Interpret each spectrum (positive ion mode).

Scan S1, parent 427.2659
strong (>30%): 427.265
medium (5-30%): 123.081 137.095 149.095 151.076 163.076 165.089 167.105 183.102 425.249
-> Not annotated. It comes off at 269 s.

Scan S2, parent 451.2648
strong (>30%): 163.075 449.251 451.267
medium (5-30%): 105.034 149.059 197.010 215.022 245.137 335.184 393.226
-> Candidate ion formulas, none certain: C20H39N2O9+ 0.41. It comes off at 271 s.

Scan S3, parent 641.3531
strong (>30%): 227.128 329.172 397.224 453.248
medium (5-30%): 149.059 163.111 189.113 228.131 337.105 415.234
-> Candidate ion formulas, none certain: C31H54NaO12+ 0.42. It comes off at 373 s.

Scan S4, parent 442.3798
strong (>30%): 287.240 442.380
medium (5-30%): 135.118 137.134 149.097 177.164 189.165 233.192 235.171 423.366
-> By mass alone: 137.134 C10H17+, 135.118 C10H15+. It comes off at 535 s.

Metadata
Organism or sample type: Homo sapiens
Mass spectrometer: maXis
Preparation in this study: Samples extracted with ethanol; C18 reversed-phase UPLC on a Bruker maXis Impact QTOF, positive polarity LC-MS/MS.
Material: oral cavity swab
Method: C18 RP-UPLC maXis Impact positive mode
Clinical group: healthy late preterm infant
Keywords: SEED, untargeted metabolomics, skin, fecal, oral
